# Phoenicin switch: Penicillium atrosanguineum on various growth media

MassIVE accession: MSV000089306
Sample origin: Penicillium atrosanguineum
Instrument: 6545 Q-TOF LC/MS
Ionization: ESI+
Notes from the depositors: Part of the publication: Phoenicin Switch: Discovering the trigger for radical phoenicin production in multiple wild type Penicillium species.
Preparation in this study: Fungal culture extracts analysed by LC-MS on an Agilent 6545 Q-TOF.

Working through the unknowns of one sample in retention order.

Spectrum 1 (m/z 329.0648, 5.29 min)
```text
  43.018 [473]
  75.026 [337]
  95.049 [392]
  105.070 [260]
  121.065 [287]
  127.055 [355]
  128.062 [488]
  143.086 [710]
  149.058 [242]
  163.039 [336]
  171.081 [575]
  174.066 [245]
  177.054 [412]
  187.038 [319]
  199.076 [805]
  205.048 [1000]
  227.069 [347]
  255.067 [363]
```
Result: Ion formula probably C17H13O7+.
Peak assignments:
  43.018 = C2H3O+
  95.049 = C6H7O+
  127.055 = C10H7+
  128.062 = C10H8+•
  163.039 = C9H7O3+ (C8H6O4 lost)
  177.054 = C10H9O3+ (C7H4O4 lost)
  187.038 = C11H7O3+ (C6H6O4 lost)
  199.076 = C13H11O2+ (C4H2O5 lost)
  205.048 = C11H9O4+ (C6H4O3 lost)
  227.069 = C14H11O3+ (C3H2O4 lost)
  255.067 = C15H11O4+ (C2H2O3 lost)

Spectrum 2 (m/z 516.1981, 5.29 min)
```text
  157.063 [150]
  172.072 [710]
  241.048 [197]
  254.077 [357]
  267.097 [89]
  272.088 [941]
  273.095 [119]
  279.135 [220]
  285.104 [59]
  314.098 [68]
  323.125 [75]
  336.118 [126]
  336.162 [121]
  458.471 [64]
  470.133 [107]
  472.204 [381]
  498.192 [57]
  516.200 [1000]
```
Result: C28H31NNaO7+; most likely C28H31NO7 as [M+Na]+. No structure assigned.
Peak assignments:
  157.063 = C9H10NaO+
  172.072 = C9H11NNaO+
  241.048 = C12H10NaO4+
  254.077 = C13H13NNaO3+
  272.088 = C13H15NNaO4+
  279.135 = C17H20NaO2+
  314.098 = C15H17NNaO5+
  323.125 = C18H20NaO4+ (C10H11NO3 lost)
  336.118 = C15H21NaO7+•
  516.200 = C28H31NNaO7+ (precursor)

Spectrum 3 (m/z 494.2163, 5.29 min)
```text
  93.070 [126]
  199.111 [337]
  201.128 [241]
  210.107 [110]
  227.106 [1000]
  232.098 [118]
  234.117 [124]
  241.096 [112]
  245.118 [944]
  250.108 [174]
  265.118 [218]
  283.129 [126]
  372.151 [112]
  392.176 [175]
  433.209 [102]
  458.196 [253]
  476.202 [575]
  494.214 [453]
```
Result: Ion formula probably C28H32NO7+.
Peak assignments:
  93.070 = C7H9+
  199.111 = C14H15O+
  201.128 = C14H17O+
  227.106 = C15H15O2+
  232.098 = C13H14NO3+
  241.096 = C11H15NO5+•
  245.118 = C15H17O3+
  250.108 = C13H16NO4+
  458.196 = C28H28NO5+ (2 H2O lost)
  494.214 = C28H32NO7+ (precursor)

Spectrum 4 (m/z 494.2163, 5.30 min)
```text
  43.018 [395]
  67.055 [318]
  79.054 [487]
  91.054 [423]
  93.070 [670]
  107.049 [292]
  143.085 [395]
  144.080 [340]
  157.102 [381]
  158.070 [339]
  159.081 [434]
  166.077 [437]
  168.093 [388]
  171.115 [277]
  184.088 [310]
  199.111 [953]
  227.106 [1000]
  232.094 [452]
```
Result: Ion formula probably C28H32NO7+. This scan alone may not settle the call.
Peak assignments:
  43.018 = C2H3O+
  79.054 = C6H7+
  91.054 = C7H7+
  93.070 = C7H9+
  107.049 = C7H7O+
  143.085 = C11H11+
  144.080 = C10H10N+
  159.081 = C11H11O+
  166.077 = C13H10+•
  168.093 = C13H12+•
  184.088 = C13H12O+•
  199.111 = C14H15O+
  227.106 = C15H15O2+

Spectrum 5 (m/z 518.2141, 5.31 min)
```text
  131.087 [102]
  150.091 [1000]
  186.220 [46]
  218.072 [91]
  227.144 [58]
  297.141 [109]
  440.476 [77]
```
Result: Ion formula probably C28H33NNaO7+. This scan alone may not settle the call.
Peak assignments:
  150.091 = C9H12NO+
  227.144 = C16H19O+

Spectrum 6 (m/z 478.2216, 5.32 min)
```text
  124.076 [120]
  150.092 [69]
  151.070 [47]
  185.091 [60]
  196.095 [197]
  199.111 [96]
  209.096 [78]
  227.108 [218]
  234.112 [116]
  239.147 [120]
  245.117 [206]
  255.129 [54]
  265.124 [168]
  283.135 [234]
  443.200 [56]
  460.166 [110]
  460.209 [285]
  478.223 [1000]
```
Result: Ion formula probably C28H32NO6+.
Peak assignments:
  124.076 = C7H10NO+
  150.092 = C9H12NO+
  199.111 = C14H15O+
  209.096 = C15H13O+
  227.108 = C15H15O2+
  234.112 = C13H16NO3+
  245.117 = C15H17O3+
  265.124 = C18H17O2+
  283.135 = C21H17N+•
  460.209 = C28H30NO5+ (H2O lost)
  478.223 = C28H32NO6+ (precursor)

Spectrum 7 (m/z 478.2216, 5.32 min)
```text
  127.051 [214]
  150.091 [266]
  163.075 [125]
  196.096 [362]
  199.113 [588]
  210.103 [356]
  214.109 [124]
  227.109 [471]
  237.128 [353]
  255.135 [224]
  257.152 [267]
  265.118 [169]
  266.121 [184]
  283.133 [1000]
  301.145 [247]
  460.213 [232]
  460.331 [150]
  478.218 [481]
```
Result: Ion formula probably C28H32NO6+.
Peak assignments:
  150.091 = C9H12NO+
  163.075 = C10H11O2+
  196.096 = C10H14NO3+
  199.113 = C14H15O+
  210.103 = C15H14O+•
  237.128 = C17H17O+
  257.152 = C17H21O2+
  283.133 = C18H19O3+ (C10H13NO3 lost)
  301.145 = C18H21O4+ (C10H11NO2 lost)
  460.213 = C28H30NO5+ (H2O lost)
  478.218 = C28H32NO6+ (precursor)

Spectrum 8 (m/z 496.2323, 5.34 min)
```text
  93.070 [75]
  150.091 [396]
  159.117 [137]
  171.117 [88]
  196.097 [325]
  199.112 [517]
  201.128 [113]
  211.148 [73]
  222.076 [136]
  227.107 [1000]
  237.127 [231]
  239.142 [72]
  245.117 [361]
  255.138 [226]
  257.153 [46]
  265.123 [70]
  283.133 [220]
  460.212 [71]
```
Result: Ion formula probably C28H34NO7+.
Peak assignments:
  93.070 = C7H9+
  150.091 = C9H12NO+
  159.117 = C12H15+
  171.117 = C13H15+
  196.097 = C10H14NO3+
  199.112 = C14H15O+
  201.128 = C14H17O+
  211.148 = C16H19+
  222.076 = C11H12NO4+
  227.107 = C15H15O2+
  237.127 = C17H17O+
  239.142 = C17H19O+
  245.117 = C15H17O3+
  255.138 = C17H19O2+
  257.153 = C17H21O2+
  265.123 = C18H17O2+
  283.133 = C18H19O3+
  460.212 = C28H30NO5+ (2 H2O lost)
